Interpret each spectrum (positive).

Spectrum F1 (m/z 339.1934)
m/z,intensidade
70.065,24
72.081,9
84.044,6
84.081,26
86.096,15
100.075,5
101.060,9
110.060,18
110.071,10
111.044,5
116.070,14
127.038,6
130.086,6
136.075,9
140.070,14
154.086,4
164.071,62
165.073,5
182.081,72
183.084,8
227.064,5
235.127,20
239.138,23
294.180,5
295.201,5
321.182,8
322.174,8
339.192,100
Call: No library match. Candidate ion formulas, none certain: C17H27N2O5+, score 0.09. Precursor loses H2O to 321.182. Fragments with one fitting formula: 116.070 C5H10NO2+, 86.096 C5H12N+, 84.081 C5H10N+, 72.081 C4H10N+, 70.065 C4H8N+. Possible markers: 86.096 (leucine or isoleucine immonium), 84.081 (lysine or pipecolate immonium), 70.065 (proline immonium). RT 1.6 min.

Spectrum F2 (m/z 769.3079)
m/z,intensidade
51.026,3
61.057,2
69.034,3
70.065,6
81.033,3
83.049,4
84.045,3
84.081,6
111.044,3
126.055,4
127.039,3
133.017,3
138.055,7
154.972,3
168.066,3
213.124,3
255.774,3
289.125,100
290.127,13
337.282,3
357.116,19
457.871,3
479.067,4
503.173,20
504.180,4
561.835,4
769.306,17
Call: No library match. No formula scored well. Fragments with one fitting formula: 84.081 C5H10N+, 70.065 C4H8N+. RT 1.8 min.

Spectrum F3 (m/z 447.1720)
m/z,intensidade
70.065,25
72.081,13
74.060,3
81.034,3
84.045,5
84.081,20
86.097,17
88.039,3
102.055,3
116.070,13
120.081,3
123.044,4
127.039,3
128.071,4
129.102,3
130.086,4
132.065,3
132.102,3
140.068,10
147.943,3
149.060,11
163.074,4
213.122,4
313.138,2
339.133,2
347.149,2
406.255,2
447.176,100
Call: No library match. Candidate ion formulas, none certain: C17H27N4O10+, score 0.17. Fragments with one fitting formula: 116.070 C5H10NO2+, 86.097 C5H12N+, 84.081 C5H10N+, 72.081 C4H10N+, 70.065 C4H8N+. Possible markers: 86.097 (leucine or isoleucine immonium), 84.081 (lysine or pipecolate immonium), 70.065 (proline immonium). RT 1.4 min.

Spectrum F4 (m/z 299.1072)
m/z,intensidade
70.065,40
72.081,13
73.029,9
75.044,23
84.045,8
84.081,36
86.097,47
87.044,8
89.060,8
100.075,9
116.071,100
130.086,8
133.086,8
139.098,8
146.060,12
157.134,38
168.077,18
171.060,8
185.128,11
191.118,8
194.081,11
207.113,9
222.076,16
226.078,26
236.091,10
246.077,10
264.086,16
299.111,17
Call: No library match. Candidate ion formulas, none certain: C9H19N2O9+, score 0.37. Fragments with one fitting formula: 116.071 C5H10NO2+, 86.097 C5H12N+, 84.081 C5H10N+, 75.044 C3H7O2+, 70.065 C4H8N+. Possible markers: 86.097 (leucine or isoleucine immonium), 84.081 (lysine or pipecolate immonium), 70.065 (proline immonium). RT 1.4 min.

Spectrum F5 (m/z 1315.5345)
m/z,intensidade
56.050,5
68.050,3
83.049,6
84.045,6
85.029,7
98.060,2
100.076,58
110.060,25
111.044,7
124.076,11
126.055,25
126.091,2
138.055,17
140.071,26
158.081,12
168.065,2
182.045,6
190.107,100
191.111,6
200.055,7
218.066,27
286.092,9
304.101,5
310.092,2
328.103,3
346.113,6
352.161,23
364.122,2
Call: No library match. No formula scored well. Fragments with one fitting formula: 85.029 C4H5O2+, 84.045 C4H6NO+. RT 1.7 min.

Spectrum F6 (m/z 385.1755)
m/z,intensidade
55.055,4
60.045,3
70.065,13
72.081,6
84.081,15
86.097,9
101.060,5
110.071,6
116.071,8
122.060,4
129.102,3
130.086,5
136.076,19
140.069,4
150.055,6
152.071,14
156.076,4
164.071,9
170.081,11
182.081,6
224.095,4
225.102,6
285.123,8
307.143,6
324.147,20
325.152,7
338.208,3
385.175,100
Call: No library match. No formula scored well. Fragments with one fitting formula: 116.071 C5H10NO2+, 86.097 C5H12N+, 84.081 C5H10N+, 72.081 C4H10N+, 70.065 C4H8N+. Possible markers: 86.097 (leucine or isoleucine immonium), 84.081 (lysine or pipecolate immonium), 70.065 (proline immonium). RT 1.8 min.

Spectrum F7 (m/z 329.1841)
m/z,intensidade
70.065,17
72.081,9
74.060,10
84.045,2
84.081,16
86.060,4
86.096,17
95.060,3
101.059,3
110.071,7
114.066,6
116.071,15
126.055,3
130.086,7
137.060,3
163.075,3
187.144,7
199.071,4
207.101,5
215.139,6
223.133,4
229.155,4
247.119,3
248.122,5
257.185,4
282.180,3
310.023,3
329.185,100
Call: Ion C17H26N2NaO3+, likely [M+Na]+ of C17H26N2O3; structure open. Another ion of the same compound would help confirm this. RT 1.5 min.

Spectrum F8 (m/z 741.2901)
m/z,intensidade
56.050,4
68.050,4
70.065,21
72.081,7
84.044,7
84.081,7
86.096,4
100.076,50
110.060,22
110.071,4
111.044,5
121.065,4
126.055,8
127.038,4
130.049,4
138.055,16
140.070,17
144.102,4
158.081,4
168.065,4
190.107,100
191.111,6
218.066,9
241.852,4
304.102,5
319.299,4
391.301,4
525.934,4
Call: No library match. Candidate ion formulas, none certain: C30H49N2O19+, score 0.13. Fragments with one fitting formula: 84.081 C5H10N+, 84.044 C4H6NO+, 72.081 C4H10N+, 70.065 C4H8N+. Possible markers: 70.065 (proline immonium). RT 1.8 min.

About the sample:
Organism: Mus musculus
Instrument: Q Exactive
Preparation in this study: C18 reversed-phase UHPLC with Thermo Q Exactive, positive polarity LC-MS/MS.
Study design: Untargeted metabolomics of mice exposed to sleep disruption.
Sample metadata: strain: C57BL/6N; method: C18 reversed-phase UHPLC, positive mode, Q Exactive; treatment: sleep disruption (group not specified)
Study: ONR MouseStudy
